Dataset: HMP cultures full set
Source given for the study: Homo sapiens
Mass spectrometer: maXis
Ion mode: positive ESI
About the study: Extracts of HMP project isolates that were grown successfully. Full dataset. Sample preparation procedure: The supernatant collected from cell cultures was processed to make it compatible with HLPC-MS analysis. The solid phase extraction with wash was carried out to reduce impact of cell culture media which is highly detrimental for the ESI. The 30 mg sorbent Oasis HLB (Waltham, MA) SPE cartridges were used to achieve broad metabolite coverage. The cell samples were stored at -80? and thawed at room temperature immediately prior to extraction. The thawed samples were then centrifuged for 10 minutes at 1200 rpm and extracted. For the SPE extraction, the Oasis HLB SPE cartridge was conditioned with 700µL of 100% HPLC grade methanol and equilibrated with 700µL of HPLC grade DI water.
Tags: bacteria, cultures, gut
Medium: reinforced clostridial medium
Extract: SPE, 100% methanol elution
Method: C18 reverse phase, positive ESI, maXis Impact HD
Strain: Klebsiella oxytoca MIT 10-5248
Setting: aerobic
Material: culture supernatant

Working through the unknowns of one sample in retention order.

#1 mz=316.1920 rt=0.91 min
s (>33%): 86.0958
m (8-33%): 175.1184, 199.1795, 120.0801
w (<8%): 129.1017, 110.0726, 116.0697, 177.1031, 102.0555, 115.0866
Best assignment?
Small ions: 116.0697 C5H10NO2+, 86.0958 C5H12N+.

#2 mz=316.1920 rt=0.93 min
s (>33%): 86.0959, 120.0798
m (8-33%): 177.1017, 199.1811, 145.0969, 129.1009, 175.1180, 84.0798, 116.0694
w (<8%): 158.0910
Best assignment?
Tentative composition C19H26NO3+. The call may need more than this one scan.

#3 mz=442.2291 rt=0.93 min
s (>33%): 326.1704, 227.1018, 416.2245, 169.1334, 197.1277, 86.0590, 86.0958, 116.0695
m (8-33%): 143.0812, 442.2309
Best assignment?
Small ions: 116.0695 C5H10NO2+, 86.0958 C5H12N+, 86.0590 C4H8NO+.

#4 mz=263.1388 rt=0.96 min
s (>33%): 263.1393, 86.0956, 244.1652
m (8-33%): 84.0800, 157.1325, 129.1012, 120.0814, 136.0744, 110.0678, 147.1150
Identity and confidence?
Likely formula C14H18N2O3 ([M+H]+, ion C14H19N2O3+). This scan alone may not settle the call.

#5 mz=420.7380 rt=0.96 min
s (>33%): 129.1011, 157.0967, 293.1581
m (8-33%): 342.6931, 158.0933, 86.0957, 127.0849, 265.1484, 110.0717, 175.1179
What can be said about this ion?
Small ions: 86.0957 C5H12N+.

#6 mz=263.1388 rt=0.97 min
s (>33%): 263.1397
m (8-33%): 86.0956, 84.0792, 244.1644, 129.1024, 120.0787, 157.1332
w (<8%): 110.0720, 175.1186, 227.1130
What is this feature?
Likely formula C14H18N2O3 ([M+H]+, ion C14H19N2O3+). This scan alone may not settle the call.

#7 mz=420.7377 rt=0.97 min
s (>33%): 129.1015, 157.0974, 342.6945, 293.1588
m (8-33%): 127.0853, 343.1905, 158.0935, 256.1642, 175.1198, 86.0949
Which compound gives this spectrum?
Small ions: 86.0949 C5H12N+.

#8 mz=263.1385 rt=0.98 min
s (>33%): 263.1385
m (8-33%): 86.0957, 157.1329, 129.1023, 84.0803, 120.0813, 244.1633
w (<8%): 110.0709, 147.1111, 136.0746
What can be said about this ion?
Tentative composition C14H19N2O3+. This scan alone may not settle the call.

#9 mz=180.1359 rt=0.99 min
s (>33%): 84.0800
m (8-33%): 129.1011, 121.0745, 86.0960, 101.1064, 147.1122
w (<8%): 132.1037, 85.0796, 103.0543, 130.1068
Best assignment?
Small ions: 86.0960 C5H12N+, 84.0800 C5H10N+.

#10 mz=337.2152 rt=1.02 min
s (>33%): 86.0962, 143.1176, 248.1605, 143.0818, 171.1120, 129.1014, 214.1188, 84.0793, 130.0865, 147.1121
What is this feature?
Small ions: 130.0865 C6H12NO2+, 86.0962 C5H12N+, 84.0793 C5H10N+.

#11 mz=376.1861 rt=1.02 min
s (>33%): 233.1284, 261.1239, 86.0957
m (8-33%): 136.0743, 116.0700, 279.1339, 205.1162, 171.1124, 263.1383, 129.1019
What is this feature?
Tentatively Pro-Tyr-Pro, O=C(NC(Cc1ccc(O)cc1)C(=O)N1CCCC1C(=O)O)C1CCCN1 or a related isomer (C19H25N3O5, [M+H]+).
Candidates for C19H25N3O5 [M+H]+, with the chance of each: Pro-Tyr-Pro, O=C(NC(Cc1ccc(O)cc1)C(=O)N1CCCC1C(=O)O)C1CCCN1 0.17; not listed 0.83

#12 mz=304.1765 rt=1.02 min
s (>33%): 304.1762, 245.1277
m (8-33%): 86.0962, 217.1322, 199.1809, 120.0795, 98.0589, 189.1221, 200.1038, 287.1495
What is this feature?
Tentatively N=C(N)NCCCC1NC(=O)C(Cc2ccccc2)NC1=O or a related isomer (C15H21N5O2, [M+H]+).
Candidates for C15H21N5O2 [M+H]+, with the chance of each: N=C(N)NCCCC1NC(=O)C(Cc2ccccc2)NC1=O 0.41; not listed 0.59

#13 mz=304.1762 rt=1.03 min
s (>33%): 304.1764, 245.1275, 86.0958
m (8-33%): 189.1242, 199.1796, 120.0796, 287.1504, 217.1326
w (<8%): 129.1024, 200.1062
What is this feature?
Tentatively N=C(N)NCCCC1NC(=O)C(Cc2ccccc2)NC1=O or a related isomer (C15H21N5O2, [M+H]+).
Candidates for C15H21N5O2 [M+H]+, with the chance of each: N=C(N)NCCCC1NC(=O)C(Cc2ccccc2)NC1=O 0.41; not listed 0.59

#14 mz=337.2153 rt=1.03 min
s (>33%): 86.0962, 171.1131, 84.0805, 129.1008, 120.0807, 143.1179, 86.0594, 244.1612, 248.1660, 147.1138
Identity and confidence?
Small ions: 143.1179 C7H15N2O+, 86.0962 C5H12N+, 86.0594 C4H8NO+, 84.0805 C5H10N+.

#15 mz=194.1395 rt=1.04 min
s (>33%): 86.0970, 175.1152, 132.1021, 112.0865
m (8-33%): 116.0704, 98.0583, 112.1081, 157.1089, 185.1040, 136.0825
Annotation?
Likely formula C8H19NO4 ([M+H]+, ion C8H20NO4+). This scan alone may not settle the call.
